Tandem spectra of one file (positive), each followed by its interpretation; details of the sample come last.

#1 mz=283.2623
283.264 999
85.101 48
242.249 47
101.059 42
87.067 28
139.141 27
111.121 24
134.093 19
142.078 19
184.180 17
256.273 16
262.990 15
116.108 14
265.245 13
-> Ion formula probably C18H35O2+. This scan alone may not settle the call. Elutes at 455 s.

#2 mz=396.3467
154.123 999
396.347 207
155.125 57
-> Ion formula probably C24H46NO3+. Estimated probability 0.83. Elutes at 458 s.
Assigned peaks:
  396.347: precursor
  154.123: C9H16NO+

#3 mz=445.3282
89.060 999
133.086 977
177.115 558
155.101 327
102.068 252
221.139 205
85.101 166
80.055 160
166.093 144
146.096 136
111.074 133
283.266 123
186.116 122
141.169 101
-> Low-mass fragments fit 146.096 C10H12N+, 89.060 C4H9O2+, 85.101 C6H13+. Ranked ion formulas (unconfirmed): C23H45N2O6+ (53% of fragment height). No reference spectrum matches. Elutes at 448 s.

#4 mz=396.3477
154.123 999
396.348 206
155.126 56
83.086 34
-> Ion formula probably C24H46NO3+. Estimated probability 0.76. Elutes at 454 s.
Assigned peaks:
  396.348: precursor
  154.123: C9H16NO+

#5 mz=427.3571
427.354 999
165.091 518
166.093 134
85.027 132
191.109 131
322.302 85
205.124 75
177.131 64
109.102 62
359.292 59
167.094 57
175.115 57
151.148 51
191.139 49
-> Low-mass fragments fit 151.148 C11H19+, 109.102 C8H13+. Ranked ion formulas (unconfirmed): C29H47O2+ (29% of fragment height). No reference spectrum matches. Elutes at 451 s.

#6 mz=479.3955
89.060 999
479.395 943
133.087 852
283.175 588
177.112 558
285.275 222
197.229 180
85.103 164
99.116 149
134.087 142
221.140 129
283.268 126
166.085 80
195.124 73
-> Likely formula C26H54O7 ([M+H]+, ion C26H55O7+). This scan alone may not settle the call. Estimated probability 0.73. Elutes at 442 s.
Assigned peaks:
  479.395: precursor
  283.175: C12H27O7+
  195.124: C8H19O5+
  99.116: C7H15+
Structure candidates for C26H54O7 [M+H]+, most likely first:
  0.31 3,6,9,12,15,18-Hexaoxadotriacontan-1-ol, CCCCCCCCCCCCCCOCCOCCOCCOCCOCCOCCO
  0.03 CCCCCCCCCCOCCOCCOCCOCCOCCOCCCCCCO
  0.03 CCCCCCCCOCCOCCOCCOCCOCCOCCOCCCCCC
  0.63 other

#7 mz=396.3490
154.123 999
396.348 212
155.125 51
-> Ion formula probably C24H46NO3+. This scan alone may not settle the call. Estimated probability 0.78. Elutes at 453 s.
Assigned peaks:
  396.348: precursor
  154.123: C9H16NO+

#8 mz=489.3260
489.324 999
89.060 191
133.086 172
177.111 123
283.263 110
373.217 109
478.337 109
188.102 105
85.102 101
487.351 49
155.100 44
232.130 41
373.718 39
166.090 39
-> Low-mass fragments fit 89.060 C4H9O2+, 85.102 C6H13+. No confident formula. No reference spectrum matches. Elutes at 446 s.

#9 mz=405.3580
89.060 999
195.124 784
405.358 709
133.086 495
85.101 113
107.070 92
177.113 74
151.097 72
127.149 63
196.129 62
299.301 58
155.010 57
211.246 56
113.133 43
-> [M+H]+ of C23H48O5; a weak lead is 2-[2-[2-(2-pentadecoxyethoxy)ethoxy]ethoxy]ethanol, CCCCCCCCCCCCCCCOCCOCCOCCOCCO or something close to it. Likely class: Organooxygen compounds. Estimated probability 0.67. Elutes at 463 s.
Assigned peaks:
  405.358: precursor
  151.097: C6H15O4+
  127.149: C9H19+
  113.133: C8H17+
  107.070: C4H11O3+
  85.101: C6H13+
Structure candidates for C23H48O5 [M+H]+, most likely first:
  0.67 2-[2-[2-(2-pentadecoxyethoxy)ethoxy]ethoxy]ethanol, CCCCCCCCCCCCCCCOCCOCCOCCOCCO
  0.33 other

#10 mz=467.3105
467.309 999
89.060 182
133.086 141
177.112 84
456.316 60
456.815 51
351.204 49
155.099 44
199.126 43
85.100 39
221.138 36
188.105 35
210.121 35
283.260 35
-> Low-mass fragments fit 89.060 C4H9O2+. No confident formula. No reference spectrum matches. Elutes at 447 s.

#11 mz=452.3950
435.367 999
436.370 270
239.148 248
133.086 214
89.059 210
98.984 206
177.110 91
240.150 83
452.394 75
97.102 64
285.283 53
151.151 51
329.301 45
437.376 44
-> Likely formula C24H50O6 ([M+NH4]+, ion C24H54NO6+). Likely class: Organooxygen compounds. This scan alone may not settle the call. Estimated probability 0.93. Elutes at 444 s.
Assigned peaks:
  452.394: precursor
  435.367: C24H51O6+ loss of NH3
  239.148: C10H23O6+
  97.102: C7H13+
Structure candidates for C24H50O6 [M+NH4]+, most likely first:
  0.47 CCCCCCCCCCCCCCOCCOCCOCCOCCOCCO
  0.53 other

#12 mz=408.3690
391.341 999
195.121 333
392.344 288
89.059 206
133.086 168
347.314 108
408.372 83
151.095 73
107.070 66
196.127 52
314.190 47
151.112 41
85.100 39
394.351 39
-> [M+NH4]+ of C22H46O5; a weak lead is 2-[2-[2-(2-tetradecoxyethoxy)ethoxy]ethoxy]ethanol, CCCCCCCCCCCCCCOCCOCCOCCOCCO or something close to it. This scan alone may not settle the call. Estimated probability 0.61. Elutes at 445 s.
Assigned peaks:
  408.372: precursor
  391.341: C22H47O5+ loss of NH3
  151.112: C10H15O+
  107.070: C4H11O3+
Structure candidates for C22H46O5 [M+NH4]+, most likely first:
  0.61 2-[2-[2-(2-tetradecoxyethoxy)ethoxy]ethoxy]ethanol, CCCCCCCCCCCCCCOCCOCCOCCOCCO
  0.39 other

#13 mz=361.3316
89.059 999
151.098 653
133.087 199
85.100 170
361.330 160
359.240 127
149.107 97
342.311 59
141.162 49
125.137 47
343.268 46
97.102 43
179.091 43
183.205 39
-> [M+H]+ of C21H44O4; a weak lead is 2-[2-(2-pentadecoxyethoxy)ethoxy]ethanol, CCCCCCCCCCCCCCCOCCOCCOCCO or something close to it. This scan alone may not settle the call. Estimated probability 0.62. Elutes at 464 s.
Structure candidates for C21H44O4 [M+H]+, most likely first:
  0.62 2-[2-(2-pentadecoxyethoxy)ethoxy]ethanol, CCCCCCCCCCCCCCCOCCOCCOCCO
  0.38 other

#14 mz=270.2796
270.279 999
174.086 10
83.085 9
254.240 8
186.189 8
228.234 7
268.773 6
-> The ion is C17H36NO+. This scan alone may not settle the call. Elutes at 462 s.

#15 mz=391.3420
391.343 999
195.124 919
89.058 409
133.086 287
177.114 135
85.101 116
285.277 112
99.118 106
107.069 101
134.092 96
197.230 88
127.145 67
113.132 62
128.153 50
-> Likely formula C22H46O5 ([M+H]+, ion C22H47O5+). This scan alone may not settle the call. Estimated probability 0.84. Elutes at 445 s.
Assigned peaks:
  195.124: C8H19O5+
  113.132: C8H17+
  107.069: C4H11O3+
  99.118: C7H15+
  85.101: C6H13+
Structure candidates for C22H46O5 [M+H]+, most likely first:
  0.31 2-[2-[2-(2-tetradecoxyethoxy)ethoxy]ethoxy]ethanol, CCCCCCCCCCCCCCOCCOCCOCCOCCO
  0.04 2-[2-[2-(2-tetradecan-6-yloxyethoxy)ethoxy]ethoxy]ethanol, CCCCCCCCC(CCCCC)OCCOCCOCCOCCO
  0.04 1-[2-[2-[2-(2-hexoxyethoxy)ethoxy]ethoxy]ethoxy]octane, CCCCCCCCOCCOCCOCCOCCOCCCCCC
  0.04 1-[2-[2-[2-(2-heptoxyethoxy)ethoxy]ethoxy]ethoxy]heptane, CCCCCCCOCCOCCOCCOCCOCCCCCCC
  0.57 other

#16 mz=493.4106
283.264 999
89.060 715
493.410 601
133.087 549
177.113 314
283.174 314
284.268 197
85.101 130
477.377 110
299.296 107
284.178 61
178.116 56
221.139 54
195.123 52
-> Likely formula C27H56O7 ([M+H]+, ion C27H57O7+). Likely class: Organooxygen compounds. Estimated probability 0.94. Elutes at 460 s.
Assigned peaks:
  493.410: precursor
  477.377: C26H53O7+ loss of CH4
  283.174: C12H27O7+
  195.123: C8H19O5+
  85.101: C6H13+
Structure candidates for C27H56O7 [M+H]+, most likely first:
  0.45 CCCCCCCCCCCCCCCOCCOCCOCCOCCOCCOCCO
  0.55 other

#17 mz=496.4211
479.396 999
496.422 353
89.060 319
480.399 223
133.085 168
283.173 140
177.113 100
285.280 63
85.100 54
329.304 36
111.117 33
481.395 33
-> Ion formula probably C26H58NO7+. This scan alone may not settle the call. Estimated probability 0.72. Elutes at 442 s.
Assigned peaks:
  496.422: precursor
  479.396: C26H55O7+ loss of NH3
Structure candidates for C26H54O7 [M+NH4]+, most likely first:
  0.24 3,6,9,12,15,18-Hexaoxadotriacontan-1-ol, CCCCCCCCCCCCCCOCCOCCOCCOCCOCCOCCO
  0.76 other

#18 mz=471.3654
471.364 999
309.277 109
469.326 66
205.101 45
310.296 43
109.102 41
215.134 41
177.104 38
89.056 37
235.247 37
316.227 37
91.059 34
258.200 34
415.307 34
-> The ion is C25H52NaO6+. Another ion of the same compound would help confirm this. Elutes at 451 s.

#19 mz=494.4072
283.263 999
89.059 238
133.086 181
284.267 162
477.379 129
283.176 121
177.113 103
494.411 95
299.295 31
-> The ion is C26H56NO7+. Elutes at 459 s.

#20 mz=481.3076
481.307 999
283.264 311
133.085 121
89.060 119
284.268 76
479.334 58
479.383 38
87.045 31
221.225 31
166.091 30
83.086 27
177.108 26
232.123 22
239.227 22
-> Low-mass fragments fit 89.060 C4H9O2+, 87.045 C4H7O2+. No confident formula. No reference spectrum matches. Elutes at 446 s.

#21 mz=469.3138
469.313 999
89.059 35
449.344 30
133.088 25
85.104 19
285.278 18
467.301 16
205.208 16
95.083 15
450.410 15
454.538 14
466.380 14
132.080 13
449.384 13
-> Ion formula probably C24H46NaO7+. Another ion of the same compound would help confirm this. Elutes at 454 s.

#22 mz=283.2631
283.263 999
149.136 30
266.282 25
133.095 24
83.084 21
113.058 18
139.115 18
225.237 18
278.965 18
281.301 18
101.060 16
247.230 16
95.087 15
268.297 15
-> The ion is C18H35O2+. This scan alone may not settle the call. Elutes at 454 s.

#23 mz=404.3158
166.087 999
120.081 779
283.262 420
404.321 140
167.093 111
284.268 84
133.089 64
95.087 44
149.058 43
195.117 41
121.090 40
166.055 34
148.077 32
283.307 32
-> [M+H]+ of C25H41NO3; a weak lead is Phe-C16:0, CCCCCCCCCCCCCCCC(=O)NC(Cc1ccccc1)C(=O)O or something close to it. This scan alone may not settle the call. Estimated probability 0.69. Elutes at 454 s.
Assigned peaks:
  195.117: C15H15+
  166.087: C9H12NO2+
  120.081: C8H10N+
Structure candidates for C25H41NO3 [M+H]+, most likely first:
  0.46 Phe-C16:0, CCCCCCCCCCCCCCCC(=O)NC(Cc1ccccc1)C(=O)O
  0.54 other

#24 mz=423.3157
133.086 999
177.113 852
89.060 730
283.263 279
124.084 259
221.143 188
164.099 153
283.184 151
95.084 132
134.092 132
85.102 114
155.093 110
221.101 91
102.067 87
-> Low-mass fragments fit 155.093 C6H11N4O+, 89.060 C4H9O2+, 85.102 C6H13+. No confident formula. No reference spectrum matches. Elutes at 449 s.

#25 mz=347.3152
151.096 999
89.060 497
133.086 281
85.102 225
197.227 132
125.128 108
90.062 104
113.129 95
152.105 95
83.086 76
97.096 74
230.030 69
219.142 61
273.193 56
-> The ion is C20H43O4+. This scan alone may not settle the call. Elutes at 446 s.

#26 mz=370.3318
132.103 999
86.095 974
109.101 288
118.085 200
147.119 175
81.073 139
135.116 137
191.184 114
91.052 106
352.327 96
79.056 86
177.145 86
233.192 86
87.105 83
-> The ion is C22H44NO3+. Elutes at 456 s.

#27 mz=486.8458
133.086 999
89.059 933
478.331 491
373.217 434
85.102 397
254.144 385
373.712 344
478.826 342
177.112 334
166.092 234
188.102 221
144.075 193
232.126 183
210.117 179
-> Low-mass fragments fit 85.102 C6H13+. No confident formula. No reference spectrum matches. Elutes at 446 s.

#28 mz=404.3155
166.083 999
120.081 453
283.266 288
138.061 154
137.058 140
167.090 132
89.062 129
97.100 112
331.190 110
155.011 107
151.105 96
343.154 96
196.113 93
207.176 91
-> The ion is C25H42NO3+. Much of the strong signal is not assigned to this ion. Elutes at 456 s.

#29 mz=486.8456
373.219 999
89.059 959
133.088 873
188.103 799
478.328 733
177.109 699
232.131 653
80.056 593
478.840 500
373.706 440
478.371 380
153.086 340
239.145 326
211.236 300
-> Low-mass fragments fit 89.059 C4H9O2+. No confident formula. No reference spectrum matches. Elutes at 448 s.

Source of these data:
Organism or sample type: Homo sapiens
Instrument: maXis impact HD
Extract: 90% ethanol-water
Material: stool (fecal swab)
Method: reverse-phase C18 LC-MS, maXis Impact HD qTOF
Data set: American Gut Phase 1 - Metabolomics
